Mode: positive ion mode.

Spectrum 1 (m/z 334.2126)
86.0601 100 C4H8NO+
164.1070 98 C10H14NO+
334.2130 48 precursor
249.1596 43 C14H21N2O2+ (loss of C4H7NO)
230.9914 5
196.2146 5
88.1188 4
What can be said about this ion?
Ion C18H28N3O3+, likely [M+H]+ of C18H27N3O3; structure open. It comes off at 147 s.

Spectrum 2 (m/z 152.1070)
152.1069 100 precursor
124.1120 19 C8H14N+ (loss of CO)
121.0649 12 C8H9O+ (loss of CH5N)
128.9864 4
58.0655 3 C3H8N+ (loss of C6H6O)
59.0733 2
What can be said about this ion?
Ion C9H14NO+, likely [M+H]+ of C9H13NO; structure open. It comes off at 27 s.
Chance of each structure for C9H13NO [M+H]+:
  5-ethylidene-3,3-dimethyl-4-methylidenepyrrolidin-2-one, C=C1C(=CC)NC(=O)C1(C)C (0.37)
  5-ethylidene-1,2-dimethyl-2H-pyridin-6-one, CC=C1C=CC(C)N(C)C1=O (0.11)
  2,3,3a,4,5,6-hexahydroindole-1-carbaldehyde, O=CN1CCC2CCCC=C21 (0.04)
  none of these (0.48)

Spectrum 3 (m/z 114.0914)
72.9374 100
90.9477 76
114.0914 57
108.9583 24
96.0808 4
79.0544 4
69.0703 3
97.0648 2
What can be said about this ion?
Best ion formula, uncertain: C6H12NO+. Much of the strong signal is not assigned to this ion. It comes off at 54 s.

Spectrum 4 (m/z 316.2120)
102.0914 100 C5H12NO+
316.2121 39 precursor
123.1167 19 C9H15+
81.0701 7 C6H9+
62.0605 5 C2H8NO+
128.1066 4 C7H14NO+
115.0390 4
249.2429 3
133.0491 2
291.9843 2
93.9314 2
171.1358 2
What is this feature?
Ion C16H30NO5+, likely [M+H]+ of C16H29NO5; structure open. Likely class: Fatty Acyls. It comes off at 117 s.
Chance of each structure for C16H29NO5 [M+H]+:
  COC(=O)CCC(=O)OCCN1C(C)(C)CC(O)CC1(C)C (0.11)
  CC1(C)CC(OC(=O)CCCC(=O)O)CC(C)(C)N1CCO (in silico) (0.03)
  COC(=O)CCC(=O)OC1CC(C)(C)N(CCO)C(C)(C)C1 (in silico) (0.03)
  none of these (0.83)

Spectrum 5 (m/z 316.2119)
316.2119 100 precursor
216.1231 80 C10H18NO4+
159.0653 25 C7H11O4+
176.0915 19 C7H14NO4+
85.0648 6 C5H9O+
115.0389 6 C5H7O3+
99.0441 6 C5H7O2+
102.0914 6 C5H12NO+
84.0811 3
123.1168 3
81.0700 3
225.8171 3
93.0398 2
137.8511 2
57.0704 2
237.1636 2
60.9696 2
Identity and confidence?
Tentatively COC(=O)CCC(=O)OCCN1C(C)(C)CC(O)CC1(C)C (C16H29NO5, [M+H]+). It comes off at 87 s.
Chance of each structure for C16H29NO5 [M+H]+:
  COC(=O)CCC(=O)OCCN1C(C)(C)CC(O)CC1(C)C (0.65)
  C=C(CC(=O)OC)OOCCN1C(C)(C)CC(O)CC1(C)C (0.06)
  COC(=O)CCC(=O)OCCN1C(C)(C)CCC(O)C1(C)C (0.03)
  none of these (0.26)

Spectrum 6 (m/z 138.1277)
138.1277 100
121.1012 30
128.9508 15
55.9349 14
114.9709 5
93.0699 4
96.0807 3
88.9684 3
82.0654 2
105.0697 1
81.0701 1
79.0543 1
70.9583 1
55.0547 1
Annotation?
Composition C9H16N+; not identified further. It comes off at 46 s.

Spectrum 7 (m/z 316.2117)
216.1228 100 C10H18NO4+
316.2118 98 precursor
159.0651 30 C7H11O4+
176.0914 26 C7H14NO4+
84.0809 8 C5H10N+
115.0389 7 C5H7O3+
171.0354 7
76.0656 6
What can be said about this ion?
Tentatively COC(=O)CCC(=O)OCCN1C(C)(C)CC(O)CC1(C)C (C16H29NO5, [M+H]+). It comes off at 64 s.
Chance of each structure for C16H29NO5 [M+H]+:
  COC(=O)CCC(=O)OCCN1C(C)(C)CC(O)CC1(C)C (0.64)
  C=C(CC(=O)OC)OOCCN1C(C)(C)CC(O)CC1(C)C (0.06)
  COC(=O)CCC(=O)OCCN1C(C)(C)CCC(O)C1(C)C (0.03)
  none of these (0.27)

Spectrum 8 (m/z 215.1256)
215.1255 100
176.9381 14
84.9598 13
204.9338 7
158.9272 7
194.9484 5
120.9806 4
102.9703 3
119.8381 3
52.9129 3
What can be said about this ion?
Reads as inorganic or metal-containing ion. It comes off at 129 s.

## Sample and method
Source given for the study: environmental samples
Acquired on: Q Exactive
Study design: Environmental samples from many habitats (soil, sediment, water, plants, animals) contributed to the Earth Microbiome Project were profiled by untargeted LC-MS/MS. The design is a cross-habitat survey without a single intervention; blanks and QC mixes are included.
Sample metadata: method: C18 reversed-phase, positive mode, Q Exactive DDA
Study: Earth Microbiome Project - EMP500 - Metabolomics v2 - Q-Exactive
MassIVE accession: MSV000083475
